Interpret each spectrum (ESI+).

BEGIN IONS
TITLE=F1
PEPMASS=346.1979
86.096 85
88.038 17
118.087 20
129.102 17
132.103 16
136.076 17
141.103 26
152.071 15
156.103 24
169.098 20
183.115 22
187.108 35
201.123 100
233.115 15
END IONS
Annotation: [M+H]+ of C15H27N3O6; a weak lead is Leu-Asp-Val, CC(C)CC(N)C(=O)NC(CC(=O)O)C(=O)NC(C(=O)O)C(C)C or something close to it. Retention 220 s.
Peaks: 86.096: C5H12N+ | 88.038: C3H6NO2+ | 118.087: C5H12NO2+ | 129.102: C6H13N2O+ | 136.076: C8H10NO+ | 141.103: C7H13N2O+ | 152.071: C8H10NO2+ | 169.098: C8H13N2O2+ | 187.108: C8H15N2O3+ | 201.123: C9H17N2O3+ | 233.115: C12H15N3O2+•

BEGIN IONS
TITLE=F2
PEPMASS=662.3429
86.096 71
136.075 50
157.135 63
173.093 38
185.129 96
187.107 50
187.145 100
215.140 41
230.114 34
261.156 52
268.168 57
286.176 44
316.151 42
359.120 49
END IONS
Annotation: Fragments with one fitting formula: 86.096 C5H12N+. Often a marker: 86.096 (leucine or isoleucine immonium); isomers are possible. Retention 228 s.

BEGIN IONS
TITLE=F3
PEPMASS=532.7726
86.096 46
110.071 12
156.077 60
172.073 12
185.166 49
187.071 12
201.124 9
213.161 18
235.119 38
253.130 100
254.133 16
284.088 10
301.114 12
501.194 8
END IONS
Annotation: Fragments with one fitting formula: 110.071 C5H8N3+, 86.096 C5H12N+. Often a marker: 86.096 (leucine or isoleucine immonium); isomers are possible. Retention 211 s.

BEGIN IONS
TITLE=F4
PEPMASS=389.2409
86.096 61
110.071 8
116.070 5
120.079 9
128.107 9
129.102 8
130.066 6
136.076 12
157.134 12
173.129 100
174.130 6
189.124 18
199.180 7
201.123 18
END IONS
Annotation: C17H33N4O6+; most likely C17H32N4O6 as [M+H]+. No structure assigned. Retention 227 s.
Ranked candidates for C17H32N4O6 [M+H]+: CC(C)CC(NC(=O)C(N)CO)C(=O)NC(CC(C)C)C(=O)NCC(=O)O (in silico): 0.12 | CCC(C)C(NC(=O)C(N)CO)C(=O)NC(CC(C)C)C(=O)NCC(=O)O (in silico): 0.03 | not listed: 0.85
Peaks: 86.096: C5H12N+ | 110.071: C5H8N3+ | 116.070: C5H10NO2+ | 128.107: C7H14NO+ | 129.102: C6H13N2O+ | 136.076: C8H10NO+ | 157.134: C8H17N2O+ | 173.129: C8H17N2O2+ | 189.124: C8H17N2O3+ | 199.180: C11H23N2O+ | 201.123: C9H17N2O3+

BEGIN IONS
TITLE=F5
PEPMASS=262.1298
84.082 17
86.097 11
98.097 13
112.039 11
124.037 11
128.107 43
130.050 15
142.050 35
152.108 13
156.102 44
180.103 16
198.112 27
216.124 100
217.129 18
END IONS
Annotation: C11H20NO6+; most likely C11H19NO6 as [M+H]+. No structure assigned. Class: Carboxylic acids and derivatives. Retention 82 s.
Peaks: 86.097: C5H12N+ | 98.097: C6H12N+ | 112.039: C5H6NO2+ | 128.107: C7H14NO+ | 130.050: C5H8NO3+ | 142.050: C6H8NO3+ | 152.108: C9H14NO+ | 156.102: C8H14NO2+ | 198.112: C10H16NO3+ (loss of CH2O2 + H2O)

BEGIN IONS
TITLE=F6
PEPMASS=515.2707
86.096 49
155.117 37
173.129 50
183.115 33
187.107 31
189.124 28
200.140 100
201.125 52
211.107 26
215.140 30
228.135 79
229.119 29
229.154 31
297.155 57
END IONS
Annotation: Fragments with one fitting formula: 86.096 C5H12N+. Retention 226 s.

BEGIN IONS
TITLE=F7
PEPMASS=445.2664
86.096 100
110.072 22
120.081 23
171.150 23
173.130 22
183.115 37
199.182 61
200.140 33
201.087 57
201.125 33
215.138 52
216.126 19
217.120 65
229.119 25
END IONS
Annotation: Ion formula probably C20H37N4O7+. Retention 220 s.
Peaks: 86.096: C5H12N+ | 120.081: C8H10N+ | 200.140: C9H18N3O2+ | 201.087: C8H13N2O4+ | 201.125: C12H15N3+• | 215.138: C10H19N2O3+ | 216.126: C13H16N2O+• | 217.120: C12H15N3O+• | 229.119: C10H17N2O4+

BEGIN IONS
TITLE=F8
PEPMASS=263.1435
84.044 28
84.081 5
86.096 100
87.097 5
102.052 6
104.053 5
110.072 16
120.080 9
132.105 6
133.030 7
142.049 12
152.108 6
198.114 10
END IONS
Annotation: Ion formula probably C11H23N2O3S+. This spectrum alone may not be enough to confirm it. Retention 195 s.
Ranked candidates for C11H22N2O3S [M+H]+: Leu-met, CSCCC(NC(=O)C(N)CC(C)C)C(=O)O: 0.11 | H-Ile-Met-OH, CCC(C)C(N)C(=O)NC(CCSC)C(=O)O: 0.04 | not listed: 0.85
Peaks: 84.044: C4H6NO+ | 84.081: C5H10N+ | 86.096: C5H12N+ | 104.053: C4H10NS+ | 120.080: C8H10N+ | 142.049: C6H8NO3+ | 152.108: C9H14NO+

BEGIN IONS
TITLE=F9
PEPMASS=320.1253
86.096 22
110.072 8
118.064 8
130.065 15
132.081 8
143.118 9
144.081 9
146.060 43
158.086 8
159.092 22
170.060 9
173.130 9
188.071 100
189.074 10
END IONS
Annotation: [M+H]+ of C15H17N3O5; a weak lead is aspartyltryptophan, NC(CC(=O)O)C(=O)NC(Cc1c[nH]c2ccccc12)C(=O)O or something close to it. Retention 218 s.
Ranked candidates for C15H17N3O5 [M+H]+: aspartyltryptophan, NC(CC(=O)O)C(=O)NC(Cc1c[nH]c2ccccc12)C(=O)O: 0.59 | NC(CC(=O)NC(Cc1c[nH]c2ccccc12)C(=O)O)C(=O)O: 0.04 | not listed: 0.37
Peaks: 86.096: C5H12N+ | 130.065: C9H8N+ | 132.081: C9H10N+ | 144.081: C10H10N+ | 146.060: C9H8NO+ | 159.092: C10H11N2+ | 170.060: C11H8NO+ | 188.071: C11H10NO2+

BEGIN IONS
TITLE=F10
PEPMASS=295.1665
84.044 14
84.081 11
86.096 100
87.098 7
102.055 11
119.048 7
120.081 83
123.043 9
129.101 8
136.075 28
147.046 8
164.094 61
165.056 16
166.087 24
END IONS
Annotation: [M+H]+ of C15H22N2O4; a weak lead is H-Leu-Tyr-OH, CC(C)CC(N)C(=O)NC(Cc1ccc(O)cc1)C(=O)O or something close to it. Retention 200 s.
Ranked candidates for C15H22N2O4 [M+H]+: H-Leu-Tyr-OH, CC(C)CC(N)C(=O)NC(Cc1ccc(O)cc1)C(=O)O: 0.52 | Ile-Tyr, CCC(C)C(N)C(=O)NC(Cc1ccc(O)cc1)C(=O)O: 0.09 | not listed: 0.39
Peaks: 84.044: C4H6NO+ | 84.081: C5H10N+ | 86.096: C5H12N+ | 102.055: C4H8NO2+ | 119.048: C8H7O+ | 120.081: C8H10N+ | 123.043: C7H7O2+ | 136.075: C8H10NO+ | 164.094: C9H12N2O+• | 166.087: C9H12NO2+

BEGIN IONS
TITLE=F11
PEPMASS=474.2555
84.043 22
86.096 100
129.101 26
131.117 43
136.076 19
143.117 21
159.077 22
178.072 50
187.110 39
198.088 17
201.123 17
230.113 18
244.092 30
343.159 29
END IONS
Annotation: C20H36N5O8+; most likely C20H35N5O8 as [M+H]+. No structure assigned. This scan alone may not settle the call. Retention 205 s.
Peaks: 86.096: C5H12N+ | 131.117: C6H15N2O+ | 136.076: C8H10NO+ | 143.117: C7H15N2O+ | 159.077: C6H11N2O3+ | 178.072: C7H8N5O+ | 187.110: C11H13N3+• | 198.088: C8H12N3O3+ | 201.123: C9H17N2O3+ | 230.113: C9H16N3O4+ | 244.092: C9H14N3O5+

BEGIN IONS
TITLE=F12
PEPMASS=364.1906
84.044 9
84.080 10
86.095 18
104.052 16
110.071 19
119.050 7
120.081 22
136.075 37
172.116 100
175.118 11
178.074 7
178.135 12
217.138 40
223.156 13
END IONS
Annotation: Fragments with one fitting formula: 120.081 C8H10N+, 84.080 C5H10N+, 84.044 C4H6NO+. Often a marker: 120.081 (phenylalanine immonium); isomers are possible. Retention 203 s.

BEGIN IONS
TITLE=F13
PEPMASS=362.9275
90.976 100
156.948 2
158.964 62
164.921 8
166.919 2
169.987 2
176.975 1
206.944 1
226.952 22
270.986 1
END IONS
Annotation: Probably not a sample metabolite as such: salt cluster ion, C5H5O10Na6+. Retention 36 s.

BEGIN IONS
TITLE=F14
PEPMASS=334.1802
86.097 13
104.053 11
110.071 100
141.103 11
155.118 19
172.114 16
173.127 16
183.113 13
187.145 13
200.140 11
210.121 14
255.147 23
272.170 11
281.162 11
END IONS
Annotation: C14H28N3O4S+; most likely C14H27N3O4S as [M+H]+. No structure assigned. This scan alone may not settle the call. Retention 210 s.
Ranked candidates for C14H27N3O4S [M+H]+: Ala-Ile-Met, CCC(C)C(NC(=O)C(C)N)C(=O)NC(CCSC)C(=O)O: 0.29 | Ala-Leu-Met, CSCCC(NC(=O)C(CC(C)C)NC(=O)C(C)N)C(=O)O: 0.07 | not listed: 0.64
Peaks: 86.097: C5H12N+ | 104.053: C4H10NS+ | 110.071: C5H8N3+ | 141.103: C7H13N2O+ | 155.118: C8H15N2O+ | 172.114: C9H18NS+ | 183.113: C9H15N2O2+ | 187.145: C9H19N2O2+ | 255.147: C13H21NO4+•

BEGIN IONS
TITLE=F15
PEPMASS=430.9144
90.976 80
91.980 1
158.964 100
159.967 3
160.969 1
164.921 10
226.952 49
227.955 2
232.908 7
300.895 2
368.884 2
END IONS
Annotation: Probably not a sample metabolite as such: salt cluster ion, C6H6O12Na7+. Retention 35 s.

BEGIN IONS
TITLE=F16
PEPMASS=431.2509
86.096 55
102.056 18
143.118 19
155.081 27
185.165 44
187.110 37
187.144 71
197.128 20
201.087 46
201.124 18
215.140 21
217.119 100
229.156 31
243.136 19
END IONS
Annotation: C19H35N4O7+; most likely C19H34N4O7 as [M+H]+. No structure assigned. This scan alone may not settle the call. Retention 205 s.
Peaks: 86.096: C5H12N+ | 102.056: C4H8NO2+ | 143.118: C7H15N2O+ | 155.081: C7H11N2O2+ | 185.165: C10H21N2O+ | 187.110: C11H13N3+• | 187.144: C9H19N2O2+ | 197.128: C10H17N2O2+ | 201.087: C8H13N2O4+ | 201.124: C9H17N2O3+ | 215.140: C10H19N2O3+ | 217.119: C9H17N2O4+ | 229.156: C11H21N2O3+ | 243.136: C16H19O2+

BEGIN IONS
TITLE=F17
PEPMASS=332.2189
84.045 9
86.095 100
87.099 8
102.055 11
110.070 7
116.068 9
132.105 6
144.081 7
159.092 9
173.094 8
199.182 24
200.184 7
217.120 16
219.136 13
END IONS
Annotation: C15H30N3O5+; most likely C15H29N3O5 as [M+H]+. No structure assigned. This scan alone may not settle the call. Retention 195 s.
Peaks: 84.045: C4H6NO+ | 86.095: C5H12N+ | 102.055: C4H8NO2+ | 144.081: C10H10N+ | 159.092: C10H11N2+ | 219.136: C12H17N3O+•

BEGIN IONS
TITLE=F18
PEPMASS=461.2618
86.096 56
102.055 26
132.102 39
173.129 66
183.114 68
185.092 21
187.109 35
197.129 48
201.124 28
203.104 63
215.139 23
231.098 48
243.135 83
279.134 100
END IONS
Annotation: C20H37N4O8+; most likely C20H36N4O8 as [M+H]+. No structure assigned. This scan alone may not settle the call. Retention 220 s.
Ranked candidates for C20H36N4O8 [M+H]+: CC(C)CC(NC(=O)C(CCC(=O)O)NC(=O)C(NC(=O)C(N)C(C)C)C(C)O)C(=O)O (in silico): 0.08 | CCC(C)C(NC(=O)C(CCC(=O)O)NC(=O)C(NC(=O)C(N)C(C)C)C(C)O)C(=O)O (in silico): 0.06 | not listed: 0.86
Peaks: 86.096: C5H12N+ | 102.055: C4H8NO2+ | 132.102: C6H14NO2+ | 173.129: C8H17N2O2+ | 185.092: C8H13N2O3+ | 197.129: C10H17N2O2+ | 201.124: C9H17N2O3+ | 215.139: C10H19N2O3+ | 231.098: C9H15N2O5+ | 243.135: C14H17N3O+•

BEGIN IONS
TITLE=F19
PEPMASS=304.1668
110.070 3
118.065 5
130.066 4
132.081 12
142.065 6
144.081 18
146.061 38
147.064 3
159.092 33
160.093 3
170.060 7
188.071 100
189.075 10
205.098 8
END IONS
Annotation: [M+H]+ of C16H21N3O3; a weak lead is Val-trp, CC(C)C(N)C(=O)NC(Cc1c[nH]c2ccccc12)C(=O)O or something close to it. Class: Carboxylic acids and derivatives. Retention 227 s.
Ranked candidates for C16H21N3O3 [M+H]+: Val-trp, CC(C)C(N)C(=O)NC(Cc1c[nH]c2ccccc12)C(=O)O: 0.63 | 2-(2-aminopentanoylamino)-3-(1H-indol-3-yl)propanoic acid, CCCC(N)C(=O)NC(Cc1c[nH]c2ccccc12)C(=O)O: 0.07 | tryptophylvaline, CC(C)C(NC(=O)C(N)Cc1c[nH]c2ccccc12)C(=O)O: 0.04 | not listed: 0.26
Peaks: 118.065: C8H8N+ | 132.081: C9H10N+ | 142.065: C10H8N+ | 144.081: C10H10N+ | 146.061: C9H8NO+ | 159.092: C10H11N2+ | 170.060: C11H8NO+ | 188.071: C11H10NO2+ | 205.098: C11H13N2O2+ (loss of C5H9NO)

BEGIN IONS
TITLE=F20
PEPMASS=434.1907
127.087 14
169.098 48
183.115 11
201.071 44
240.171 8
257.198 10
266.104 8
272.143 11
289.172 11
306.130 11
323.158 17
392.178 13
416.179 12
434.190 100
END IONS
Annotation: C17H32N5O4S2+; most likely C17H31N5O4S2 as [M+H]+. No structure assigned. This scan alone may not settle the call. Retention 83 s.
Peaks: 127.087: C6H11N2O+ | 240.171: C12H22N3O2+ | 266.104: C14H20NS2+ | 272.143: C12H22N3O2S+ | 306.130: C12H24N3O2S2+ | 392.178: C15H30N5O3S2+ (loss of C2H2O) | 416.179: C17H30N5O3S2+ (loss of H2O) | 434.190: C17H32N5O4S2+ (precursor)

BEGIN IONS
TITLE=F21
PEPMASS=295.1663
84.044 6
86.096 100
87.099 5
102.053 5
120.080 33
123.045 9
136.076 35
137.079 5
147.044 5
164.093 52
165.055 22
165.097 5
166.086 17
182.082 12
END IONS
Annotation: [M+H]+ of C15H22N2O4; a weak lead is H-Leu-Tyr-OH, CC(C)CC(N)C(=O)NC(Cc1ccc(O)cc1)C(=O)O or something close to it. Class: Carboxylic acids and derivatives. Retention 198 s.
Ranked candidates for C15H22N2O4 [M+H]+: H-Leu-Tyr-OH, CC(C)CC(N)C(=O)NC(Cc1ccc(O)cc1)C(=O)O: 0.54 | Ile-Tyr, CCC(C)C(N)C(=O)NC(Cc1ccc(O)cc1)C(=O)O: 0.09 | not listed: 0.37
Peaks: 84.044: C4H6NO+ | 86.096: C5H12N+ | 120.080: C8H10N+ | 123.045: C7H7O2+ | 136.076: C8H10NO+ | 147.044: C9H7O2+ | 164.093: C9H12N2O+• | 165.055: C9H9O3+ | 166.086: C9H12NO2+ | 182.082: C9H12NO3+

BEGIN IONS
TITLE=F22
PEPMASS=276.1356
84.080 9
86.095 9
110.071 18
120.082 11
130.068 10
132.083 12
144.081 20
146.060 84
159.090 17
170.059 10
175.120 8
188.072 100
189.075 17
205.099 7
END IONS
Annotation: Fragments with one fitting formula: 144.081 C10H10N+, 110.071 C5H8N3+, 86.095 C5H12N+, 84.080 C5H10N+. Often a marker: 110.071 (histidine immonium); isomers are possible. Retention 215 s.

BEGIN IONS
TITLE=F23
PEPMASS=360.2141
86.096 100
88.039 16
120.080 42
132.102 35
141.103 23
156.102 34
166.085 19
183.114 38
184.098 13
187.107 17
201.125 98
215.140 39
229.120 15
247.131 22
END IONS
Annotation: [M+H]+ of C16H29N3O6; a weak lead is Asp-Leu-Ile, CCC(C)C(NC(=O)C(CC(C)C)NC(=O)C(N)CC(=O)O)C(=O)O or something close to it. Retention 237 s.
Ranked candidates for C16H29N3O6 [M+H]+: Asp-Ile-Ile, CCC(C)C(NC(=O)C(NC(=O)C(N)CC(=O)O)C(C)CC)C(=O)O: 0.11 | Asp-Leu-Ile, CCC(C)C(NC(=O)C(CC(C)C)NC(=O)C(N)CC(=O)O)C(=O)O: 0.08 | Asp-Leu-Leu, CC(C)CC(NC(=O)C(CC(C)C)NC(=O)C(N)CC(=O)O)C(=O)O: 0.07 | Asp-Ile-Leu, CCC(C)C(NC(=O)C(N)CC(=O)O)C(=O)NC(CC(C)C)C(=O)O: 0.07 | not listed: 0.67
Peaks: 86.096: C5H12N+ | 88.039: C3H6NO2+ | 120.080: C8H10N+ | 132.102: C6H14NO2+ | 141.103: C7H13N2O+ | 156.102: C8H14NO2+ | 166.085: C9H12NO2+ | 187.107: C8H15N2O3+ | 215.140: C10H19N2O3+ | 229.120: C13H15N3O+•

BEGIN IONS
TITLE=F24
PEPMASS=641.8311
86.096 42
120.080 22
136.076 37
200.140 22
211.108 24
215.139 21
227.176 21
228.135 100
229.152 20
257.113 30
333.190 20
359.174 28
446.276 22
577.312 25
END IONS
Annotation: Fragments with one fitting formula: 120.080 C8H10N+, 86.096 C5H12N+. Often a marker: 120.080 (phenylalanine immonium), 86.096 (leucine or isoleucine immonium); isomers are possible. Retention 236 s.

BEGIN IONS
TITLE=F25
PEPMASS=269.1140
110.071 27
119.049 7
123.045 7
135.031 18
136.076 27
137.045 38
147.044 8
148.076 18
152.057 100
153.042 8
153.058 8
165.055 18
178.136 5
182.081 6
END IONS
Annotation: The ion is C12H17N2O5+. This scan alone may not settle the call. Retention 75 s.

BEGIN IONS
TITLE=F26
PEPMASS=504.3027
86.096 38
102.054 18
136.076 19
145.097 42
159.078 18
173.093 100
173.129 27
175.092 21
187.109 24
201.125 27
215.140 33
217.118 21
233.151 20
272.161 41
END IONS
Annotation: Fragments with one fitting formula: 136.076 C8H10NO+, 102.054 C4H8NO2+, 86.096 C5H12N+. Often a marker: 136.076 (tyrosine immonium), 86.096 (leucine or isoleucine immonium); isomers are possible. Retention 214 s.

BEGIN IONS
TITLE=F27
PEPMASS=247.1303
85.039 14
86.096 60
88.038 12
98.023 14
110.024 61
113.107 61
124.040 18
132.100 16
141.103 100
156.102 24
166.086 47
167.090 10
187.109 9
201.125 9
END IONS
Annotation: [M+H]+ of C10H18N2O5; a weak lead is aspartylleucine, CC(C)CC(NC(=O)C(N)CC(=O)O)C(=O)O or something close to it. Retention 106 s.
Ranked candidates for C10H18N2O5 [M+H]+: aspartylleucine, CC(C)CC(NC(=O)C(N)CC(=O)O)C(=O)O: 0.58 | Asp-Ile, CCC(C)C(NC(=O)C(N)CC(=O)O)C(=O)O: 0.04 | not listed: 0.38
Peaks: 85.039: C3H5N2O+ | 86.096: C5H12N+ | 98.023: C4H4NO2+ | 110.024: C5H4NO2+ | 113.107: C6H13N2+ | 124.040: C6H6NO2+ | 141.103: C7H13N2O+ | 156.102: C8H14NO2+ (loss of C2H5NO3) | 166.086: C9H12NO2+ (loss of CH7NO3)

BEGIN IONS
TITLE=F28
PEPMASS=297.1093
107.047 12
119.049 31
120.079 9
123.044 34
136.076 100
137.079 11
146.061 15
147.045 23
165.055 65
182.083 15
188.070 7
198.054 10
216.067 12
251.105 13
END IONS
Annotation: [M+H]+ of C13H16N2O6; probably Aspartyltyrosine, NC(CC(=O)O)C(=O)NC(Cc1ccc(O)cc1)C(=O)O or a near isomer. Retention 87 s.
Ranked candidates for C13H16N2O6 [M+H]+: Aspartyltyrosine, NC(CC(=O)O)C(=O)NC(Cc1ccc(O)cc1)C(=O)O: 0.71 | NC(CC(=O)NC(Cc1ccc(O)cc1)C(=O)O)C(=O)O: 0.03 | not listed: 0.26
Peaks: 119.049: C8H7O+ | 123.044: C7H7O2+ | 136.076: C8H10NO+ | 147.045: C9H7O2+ | 165.055: C9H9O3+ | 182.083: C12H10N2+• | 188.070: C11H10NO2+ | 198.054: C12H8NO2+ (loss of CH9NO4)

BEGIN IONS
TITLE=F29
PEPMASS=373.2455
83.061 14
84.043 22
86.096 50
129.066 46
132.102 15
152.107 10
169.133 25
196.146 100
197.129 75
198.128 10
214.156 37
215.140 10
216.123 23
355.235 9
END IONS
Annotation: [M+H]+ of C17H32N4O5; a weak lead is Gln-Leu-Ile, CCC(C)C(NC(=O)C(CC(C)C)NC(=O)C(N)CCC(N)=O)C(=O)O or something close to it. Retention 231 s.
Ranked candidates for C17H32N4O5 [M+H]+: Gln-Ile-Leu, CCC(C)C(NC(=O)C(N)CCC(N)=O)C(=O)NC(CC(C)C)C(=O)O: 0.13 | Gln-Leu-Leu, CC(C)CC(NC(=O)C(CC(C)C)NC(=O)C(N)CCC(N)=O)C(=O)O: 0.12 | Gln-Leu-Ile, CCC(C)C(NC(=O)C(CC(C)C)NC(=O)C(N)CCC(N)=O)C(=O)O: 0.08 | Gln-Ile-Ile, CCC(C)C(NC(=O)C(NC(=O)C(N)CCC(N)=O)C(C)CC)C(=O)O: 0.06 | not listed: 0.61
Peaks: 83.061: C4H7N2+ | 86.096: C5H12N+ | 129.066: C5H9N2O2+ | 132.102: C6H14NO2+ | 152.107: C9H14NO+ | 169.133: C9H17N2O+ | 197.129: C10H17N2O2+ | 198.128: C14H16N+ | 214.156: C10H20N3O2+ | 215.140: C10H19N2O3+ | 216.123: C10H18NO4+ | 355.235: C17H31N4O4+ (loss of H2O)

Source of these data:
Species: Kyphosus hawaiiensis
MS platform: maXis
Preparation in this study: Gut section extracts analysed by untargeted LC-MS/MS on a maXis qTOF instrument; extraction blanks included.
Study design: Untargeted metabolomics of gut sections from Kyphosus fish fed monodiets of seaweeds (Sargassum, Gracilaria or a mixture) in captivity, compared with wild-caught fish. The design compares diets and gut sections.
Material: gut (foregut or midgut)
Setting: farmed
Treatment: Sargassum diet
Dataset: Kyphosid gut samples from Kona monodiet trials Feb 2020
